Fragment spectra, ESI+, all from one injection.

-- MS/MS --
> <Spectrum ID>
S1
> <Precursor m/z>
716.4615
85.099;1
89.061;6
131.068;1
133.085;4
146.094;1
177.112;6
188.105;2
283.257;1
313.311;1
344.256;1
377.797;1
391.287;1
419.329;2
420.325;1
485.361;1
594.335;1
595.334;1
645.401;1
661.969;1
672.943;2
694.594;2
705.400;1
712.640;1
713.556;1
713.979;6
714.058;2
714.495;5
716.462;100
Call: Best ion formula, uncertain: C34H70NO12S+. Eluted at 442 s.

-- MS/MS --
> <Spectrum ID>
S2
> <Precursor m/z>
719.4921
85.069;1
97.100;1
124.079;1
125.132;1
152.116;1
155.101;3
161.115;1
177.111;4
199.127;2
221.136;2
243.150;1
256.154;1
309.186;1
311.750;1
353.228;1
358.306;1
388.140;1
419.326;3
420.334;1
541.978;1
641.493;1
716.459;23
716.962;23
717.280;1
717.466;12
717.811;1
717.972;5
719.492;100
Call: Fragments: 353.228 C18H34NaO5+, 177.111 C8H17O4+, 125.132 C9H17+, 97.100 C7H13+. Best ion formula, uncertain: C36H72NaO12+. Eluted at 439 s.

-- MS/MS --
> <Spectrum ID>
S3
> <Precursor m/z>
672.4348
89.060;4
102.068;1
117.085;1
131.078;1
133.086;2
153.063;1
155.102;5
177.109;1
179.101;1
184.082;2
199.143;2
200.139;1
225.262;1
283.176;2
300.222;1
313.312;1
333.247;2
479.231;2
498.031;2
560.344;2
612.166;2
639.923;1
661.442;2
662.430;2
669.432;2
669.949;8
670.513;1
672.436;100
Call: Low-mass fragments fit 133.086 C6H13O3+, 89.060 C4H9O2+. Possible markers: 133.086 (polyethylene glycol unit), 89.060 (polyethylene glycol unit). No confident formula. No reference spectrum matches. Eluted at 445 s.

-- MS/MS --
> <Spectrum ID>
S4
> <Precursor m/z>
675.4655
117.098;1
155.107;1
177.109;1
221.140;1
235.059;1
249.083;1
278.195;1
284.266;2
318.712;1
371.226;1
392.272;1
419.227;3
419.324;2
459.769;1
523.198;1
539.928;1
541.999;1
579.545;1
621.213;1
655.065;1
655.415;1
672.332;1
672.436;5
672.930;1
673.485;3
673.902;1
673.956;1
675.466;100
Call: Best ion formula, uncertain: C34H68NaO11+. This scan alone may not settle the call. Eluted at 440 s.

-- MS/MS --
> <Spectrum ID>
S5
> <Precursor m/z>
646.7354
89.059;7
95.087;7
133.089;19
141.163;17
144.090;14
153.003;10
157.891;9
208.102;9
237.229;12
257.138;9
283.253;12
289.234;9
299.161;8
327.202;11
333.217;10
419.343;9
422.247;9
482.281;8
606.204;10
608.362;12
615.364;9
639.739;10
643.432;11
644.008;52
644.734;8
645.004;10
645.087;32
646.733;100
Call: Low-mass fragments fit 141.163 C10H21+, 89.059 C4H9O2+. No confident formula. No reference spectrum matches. Eluted at 432 s.

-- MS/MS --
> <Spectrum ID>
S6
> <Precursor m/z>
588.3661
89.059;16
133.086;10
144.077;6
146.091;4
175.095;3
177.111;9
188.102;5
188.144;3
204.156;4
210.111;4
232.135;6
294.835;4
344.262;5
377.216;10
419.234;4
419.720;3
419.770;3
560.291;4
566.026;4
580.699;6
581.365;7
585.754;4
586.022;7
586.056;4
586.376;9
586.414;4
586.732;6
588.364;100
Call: Low-mass fragments fit 133.086 C6H13O3+, 89.059 C4H9O2+. Possible markers: 133.086 (polyethylene glycol unit), 89.059 (polyethylene glycol unit). No confident formula. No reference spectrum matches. Eluted at 435 s.

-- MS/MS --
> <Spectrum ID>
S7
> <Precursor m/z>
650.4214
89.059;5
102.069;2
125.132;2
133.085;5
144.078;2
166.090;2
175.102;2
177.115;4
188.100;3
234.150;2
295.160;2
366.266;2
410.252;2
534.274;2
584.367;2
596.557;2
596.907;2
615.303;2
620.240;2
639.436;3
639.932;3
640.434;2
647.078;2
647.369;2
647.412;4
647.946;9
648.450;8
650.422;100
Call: Low-mass fragments fit 125.132 C9H17+, 89.059 C4H9O2+. Possible markers: 89.059 (polyethylene glycol unit). No confident formula. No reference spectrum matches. Eluted at 446 s.

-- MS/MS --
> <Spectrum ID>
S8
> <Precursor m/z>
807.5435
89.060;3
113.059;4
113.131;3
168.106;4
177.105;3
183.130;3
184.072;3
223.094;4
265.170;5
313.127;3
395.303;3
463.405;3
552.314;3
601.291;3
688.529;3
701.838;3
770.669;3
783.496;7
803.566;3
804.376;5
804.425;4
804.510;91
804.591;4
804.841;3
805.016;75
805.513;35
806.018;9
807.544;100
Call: Best ion formula, uncertain: C40H80NaO14+. This ion alone may not settle the call. Some main peaks are unassigned, so the spectrum may be mixed. Eluted at 437 s.
